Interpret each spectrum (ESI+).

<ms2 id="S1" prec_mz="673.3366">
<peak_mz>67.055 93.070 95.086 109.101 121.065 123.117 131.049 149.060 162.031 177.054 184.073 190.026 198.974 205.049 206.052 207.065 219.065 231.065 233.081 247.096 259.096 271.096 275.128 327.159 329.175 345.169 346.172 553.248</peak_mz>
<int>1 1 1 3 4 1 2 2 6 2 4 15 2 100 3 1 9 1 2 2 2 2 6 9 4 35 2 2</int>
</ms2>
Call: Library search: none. Ranked ion formulas (unconfirmed): C40H49O9+ 0.50. CE 27.5.

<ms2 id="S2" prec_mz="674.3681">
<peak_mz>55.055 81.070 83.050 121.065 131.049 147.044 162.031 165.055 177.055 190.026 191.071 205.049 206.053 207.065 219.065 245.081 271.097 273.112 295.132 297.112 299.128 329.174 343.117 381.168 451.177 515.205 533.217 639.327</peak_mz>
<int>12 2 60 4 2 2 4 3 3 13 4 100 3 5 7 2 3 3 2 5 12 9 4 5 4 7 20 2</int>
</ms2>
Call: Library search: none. Ranked ion formulas (unconfirmed): C40H52NO8+ 0.30. By mass alone: 83.050 C5H7O+, 55.055 C4H7+. CE 27.5.

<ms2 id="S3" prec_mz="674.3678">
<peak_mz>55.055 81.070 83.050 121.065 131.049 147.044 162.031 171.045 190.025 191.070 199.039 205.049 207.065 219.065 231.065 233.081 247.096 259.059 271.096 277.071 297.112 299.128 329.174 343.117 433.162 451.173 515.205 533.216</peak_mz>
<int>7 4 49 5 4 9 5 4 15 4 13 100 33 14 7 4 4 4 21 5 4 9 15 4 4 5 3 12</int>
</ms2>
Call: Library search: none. Ranked ion formulas (unconfirmed): C40H52NO8+ 0.30. By mass alone: 83.050 C5H7O+, 55.055 C4H7+. CE 27.5.

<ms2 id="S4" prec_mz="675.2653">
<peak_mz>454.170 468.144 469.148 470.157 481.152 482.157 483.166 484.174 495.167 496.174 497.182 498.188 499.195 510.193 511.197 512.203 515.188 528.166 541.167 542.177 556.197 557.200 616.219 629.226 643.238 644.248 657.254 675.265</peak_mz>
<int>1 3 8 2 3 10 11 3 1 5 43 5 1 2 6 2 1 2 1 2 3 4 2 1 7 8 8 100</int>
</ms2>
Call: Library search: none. Ranked ion formulas (unconfirmed): C35H39N4O10+ 0.24. Mass differences fit H2O to 657.254, CH4O to 643.238. CE 27.5.

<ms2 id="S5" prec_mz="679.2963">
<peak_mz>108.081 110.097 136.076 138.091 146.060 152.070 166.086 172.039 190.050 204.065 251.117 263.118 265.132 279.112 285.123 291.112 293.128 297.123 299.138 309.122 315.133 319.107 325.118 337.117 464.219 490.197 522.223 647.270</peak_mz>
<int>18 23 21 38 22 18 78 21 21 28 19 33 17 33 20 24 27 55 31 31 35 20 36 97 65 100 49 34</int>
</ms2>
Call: [M+H]+ of C35H42N4O10; best candidate, uncertain: Hv-NCC-1, COC(=O)C1C(=O)c2c([nH]c(Cc3[nH]c(C=O)c(C)c3CCO)c2C)C1c1[nH]c(CC2NC(=O)C(C(O)CO)=C2C)c(C)c1CCC(=O)O. Likely class: Tetrapyrroles and derivatives. CE 27.5.
Ranked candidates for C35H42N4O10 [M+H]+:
  Hv-NCC-1, COC(=O)C1C(=O)c2c([nH]c(Cc3[nH]c(C=O)c(C)c3CCO)c2C)C1c1[nH]c(CC2NC(=O)C(C(O)CO)=C2C)c(C)c1CCC(=O)O, p=0.58
  other, p=0.42
Peaks:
  108.081 = C7H10N+
  110.097 = C7H12N+
  136.076 = C8H10NO+
  138.091 = C8H12NO+
  146.060 = C9H8NO+
  152.070 = C8H10NO2+
  166.086 = C9H12NO2+
  172.039 = C10H6NO2+
  190.050 = C10H8NO3+
  204.065 = C11H10NO3+
  251.117 = C16H15N2O+
  263.118 = C17H15N2O+
  265.132 = C14H19NO4+•
  279.112 = C17H15N2O2+
  285.123 = C16H17N2O3+
  291.112 = C18H15N2O2+
  293.128 = C18H17N2O2+
  297.123 = C17H17N2O3+
  299.138 = C17H19N2O3+
  309.122 = C18H17N2O3+
  315.133 = C17H19N2O4+
  319.107 = C19H15N2O3+
  325.118 = C18H17N2O4+
  337.117 = C19H17N2O4+
  464.219 = C26H30N3O5+
  490.197 = C27H28N3O6+
  522.223 = C28H32N3O7+
  647.270 = C34H39N4O9+

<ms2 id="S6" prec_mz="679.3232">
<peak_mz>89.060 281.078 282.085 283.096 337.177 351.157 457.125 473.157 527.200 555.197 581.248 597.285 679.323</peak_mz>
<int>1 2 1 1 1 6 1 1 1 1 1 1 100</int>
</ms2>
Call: Ion formula probably C40H48NaO8+. CE 27.5.
Peaks:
  281.078 = C15H14NaO4+
  282.085 = C15H15NaO4+•
  283.096 = C17H15O4+
  337.177 = C20H26NaO3+
  351.157 = C20H24NaO4+
  457.125 = C25H22NaO7+
  473.157 = C26H26NaO7+
  679.323 = C40H48NaO8+ precursor

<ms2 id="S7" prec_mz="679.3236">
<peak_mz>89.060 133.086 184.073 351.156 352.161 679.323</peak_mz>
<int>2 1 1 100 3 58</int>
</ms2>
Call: Ion formula probably C40H48NaO8+. CE 27.5.
Peaks:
  351.156 = C20H24NaO4+
  679.323 = C40H48NaO8+ precursor

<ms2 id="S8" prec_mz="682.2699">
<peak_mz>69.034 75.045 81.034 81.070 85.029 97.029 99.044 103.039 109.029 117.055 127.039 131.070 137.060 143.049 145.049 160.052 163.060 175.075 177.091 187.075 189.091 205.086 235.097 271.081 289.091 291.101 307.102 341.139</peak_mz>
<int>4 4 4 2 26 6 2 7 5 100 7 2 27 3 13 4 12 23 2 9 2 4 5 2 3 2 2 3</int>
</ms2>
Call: Ion formula probably C32H44NO15+. Likely class: Lignan glycosides. CE 27.5.
Peaks:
  81.034 = C5H5O+
  85.029 = C4H5O2+
  97.029 = C5H5O2+
  103.039 = C4H7O3+
  109.029 = C6H5O2+
  117.055 = C5H9O3+
  127.039 = C6H7O3+
  137.060 = C8H9O2+
  145.049 = C6H9O4+
  163.060 = C6H11O5+
  175.075 = C11H11O2+
  187.075 = C12H11O2+
  205.086 = C12H13O3+
  235.097 = C13H15O4+

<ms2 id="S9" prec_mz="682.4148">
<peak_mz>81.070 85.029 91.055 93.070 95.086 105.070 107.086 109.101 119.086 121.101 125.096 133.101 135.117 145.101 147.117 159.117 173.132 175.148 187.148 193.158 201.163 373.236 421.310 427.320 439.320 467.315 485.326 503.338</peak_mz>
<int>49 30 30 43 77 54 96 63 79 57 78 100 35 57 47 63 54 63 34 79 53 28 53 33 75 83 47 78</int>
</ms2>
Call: Tentatively Ilexsaponin A1, CC1CCC2(C(=O)OC3OC(CO)C(O)C(O)C3O)CCC3(C)C(=CCC4C5(C)CCC(O)C(C)(C(=O)O)C5CCC43C)C2C1(C)O or a related isomer (C36H56O11, [M+NH4]+). Likely class: Prenol lipids. CE 27.5.
Peaks:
  81.070 = C6H9+
  85.029 = C4H5O2+
  91.055 = C7H7+
  93.070 = C7H9+
  95.086 = C7H11+
  105.070 = C8H9+
  107.086 = C8H11+
  109.101 = C8H13+
  119.086 = C9H11+
  121.101 = C9H13+
  125.096 = C8H13O+
  133.101 = C10H13+
  135.117 = C10H15+
  145.101 = C11H13+
  147.117 = C11H15+
  159.117 = C12H15+
  173.132 = C13H17+
  175.148 = C13H19+
  187.148 = C14H19+
  193.158 = C13H21O+
  201.163 = C15H21+
  373.236 = C23H33O4+
  427.320 = C28H43O3+
  439.320 = C29H43O3+
  485.326 = C30H45O5+
  503.338 = C30H47O6+

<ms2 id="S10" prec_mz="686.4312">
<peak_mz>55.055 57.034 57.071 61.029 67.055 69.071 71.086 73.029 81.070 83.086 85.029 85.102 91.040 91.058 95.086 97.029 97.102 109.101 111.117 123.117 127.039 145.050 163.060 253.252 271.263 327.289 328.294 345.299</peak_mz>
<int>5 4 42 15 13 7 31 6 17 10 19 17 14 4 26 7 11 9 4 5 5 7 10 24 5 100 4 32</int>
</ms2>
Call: Ion formula probably C32H64NO14+. CE 27.5.
Peaks:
  55.055 = C4H7+
  57.034 = C3H5O+
  57.071 = C4H9+
  61.029 = C2H5O2+
  67.055 = C5H7+
  69.071 = C5H9+
  71.086 = C5H11+
  73.029 = C3H5O2+
  81.070 = C6H9+
  83.086 = C6H11+
  85.029 = C4H5O2+
  85.102 = C6H13+
  91.040 = C3H7O3+
  95.086 = C7H11+
  97.029 = C5H5O2+
  97.102 = C7H13+
  109.101 = C8H13+
  123.117 = C9H15+
  127.039 = C6H7O3+
  145.050 = C6H9O4+
  163.060 = C6H11O5+
  253.252 = C17H33O+
  271.263 = C17H35O2+
  327.289 = C20H39O3+
  345.299 = C20H41O4+

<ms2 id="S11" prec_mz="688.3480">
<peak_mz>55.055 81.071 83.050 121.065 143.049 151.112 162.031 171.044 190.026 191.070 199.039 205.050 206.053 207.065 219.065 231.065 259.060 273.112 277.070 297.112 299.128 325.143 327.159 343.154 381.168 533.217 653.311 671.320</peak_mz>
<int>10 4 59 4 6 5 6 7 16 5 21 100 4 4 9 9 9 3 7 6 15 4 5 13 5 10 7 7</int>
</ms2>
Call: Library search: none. Ranked ion formulas (unconfirmed): C40H50NO9+ 0.43. By mass alone: 151.112 C10H15O+, 83.050 C5H7O+. CE 27.5.

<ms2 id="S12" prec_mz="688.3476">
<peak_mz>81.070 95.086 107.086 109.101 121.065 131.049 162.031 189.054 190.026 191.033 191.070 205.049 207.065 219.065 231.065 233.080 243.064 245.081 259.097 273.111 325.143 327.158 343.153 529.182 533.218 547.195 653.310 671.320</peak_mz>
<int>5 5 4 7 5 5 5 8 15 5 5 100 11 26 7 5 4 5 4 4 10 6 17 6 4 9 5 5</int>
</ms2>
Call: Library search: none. Ranked ion formulas (unconfirmed): C40H50NO9+ 0.52. The first would be C40H49NO9 as [M+H]+. Under C40H50NO9+: assigned ions: 671.320 C40H47O9+, 653.310 C40H45O8+, 547.195 C31H31O9+, 533.218 C31H33O8+, 343.153 C20H23O5+, 327.158 C20H23O4+, 325.143 C20H21O4+, 273.111 C16H17O4+, 259.097 C15H15O4+, 245.081 C14H13O4+, 243.064 C14H11O4+, 233.080 C13H13O4+, 231.065 C13H11O4+, 219.065 C12H11O4+, 207.065 C11H11O4+, 205.049 C11H9O4+, 191.070 C11H11O3+, 191.033 C10H7O4+, 189.054 C11H9O3+, 131.049 C9H7O+, 121.065 C8H9O+, 109.101 C8H13+, 107.086 C8H11+, 95.086 C7H11+, 81.070 C6H9+. CE 27.5.

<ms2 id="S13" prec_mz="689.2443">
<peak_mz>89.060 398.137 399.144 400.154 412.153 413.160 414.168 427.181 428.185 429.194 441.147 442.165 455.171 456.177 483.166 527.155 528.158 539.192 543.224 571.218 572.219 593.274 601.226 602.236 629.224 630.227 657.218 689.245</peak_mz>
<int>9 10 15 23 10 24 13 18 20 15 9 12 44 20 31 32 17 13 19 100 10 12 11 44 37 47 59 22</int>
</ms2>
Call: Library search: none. No confident formula. Mass differences fit CH4O to 657.218, C2H4O2 to 629.224. By mass alone: 89.060 C4H9O2+. CE 27.5.

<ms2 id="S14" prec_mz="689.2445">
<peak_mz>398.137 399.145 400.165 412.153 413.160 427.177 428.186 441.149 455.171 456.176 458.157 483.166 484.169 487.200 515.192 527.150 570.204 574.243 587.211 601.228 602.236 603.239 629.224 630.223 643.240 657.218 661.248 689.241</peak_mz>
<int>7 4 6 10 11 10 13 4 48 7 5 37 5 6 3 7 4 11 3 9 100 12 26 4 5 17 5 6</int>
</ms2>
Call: Ion formula probably C35H37N4O11+. CE 27.5.
Peaks:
  400.165 = C24H22N3O3+
  458.157 = C22H24N3O8+
  574.243 = C33H36NO8+
  629.224 = C33H33N4O9+
  643.240 = C34H35N4O9+
  657.218 = C34H33N4O10+
  661.248 = C34H37N4O10+
  689.241 = C35H37N4O11+ precursor

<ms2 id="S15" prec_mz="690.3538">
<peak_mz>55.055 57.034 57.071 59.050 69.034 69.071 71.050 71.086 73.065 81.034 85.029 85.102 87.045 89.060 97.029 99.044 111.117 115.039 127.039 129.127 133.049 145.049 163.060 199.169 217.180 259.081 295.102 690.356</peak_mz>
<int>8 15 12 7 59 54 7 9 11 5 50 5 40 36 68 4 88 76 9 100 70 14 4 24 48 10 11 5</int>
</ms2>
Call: Ion formula probably C29H56NO17+. CE 27.5.
Ranked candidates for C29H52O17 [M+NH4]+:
  CCCCCC(C)(C)CCC(=O)OC1OC(COC2OC(COC3OC(CO)C(O)C(O)C3O)C(O)C(O)C2O)C(O)C(O)C1O, p=0.21
  CCCCCCCCCOC1OCC(OC2OCC(OC3OCC(OC4OCC(O)C(O)C4O)C(O)C3O)C(O)C2O)C(O)C1O, p=0.07
  other, p=0.72
Peaks:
  55.055 = C4H7+
  57.034 = C3H5O+
  57.071 = C4H9+
  59.050 = C3H7O+
  69.034 = C4H5O+
  69.071 = C5H9+
  71.050 = C4H7O+
  71.086 = C5H11+
  73.065 = C4H9O+
  81.034 = C5H5O+
  85.029 = C4H5O2+
  85.102 = C6H13+
  87.045 = C4H7O2+
  89.060 = C4H9O2+
  97.029 = C5H5O2+
  111.117 = C8H15+
  115.039 = C5H7O3+
  127.039 = C6H7O3+
  129.127 = C8H17O+
  133.049 = C5H9O4+
  145.049 = C6H9O4+
  163.060 = C6H11O5+
  199.169 = C12H23O2+
  217.180 = C12H25O3+
  259.081 = C11H15O7+
  295.102 = C11H19O9+
  690.356 = C29H56NO17+ precursor

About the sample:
Study organism: Clematis chinensis
Acquired on: Q Exactive
Data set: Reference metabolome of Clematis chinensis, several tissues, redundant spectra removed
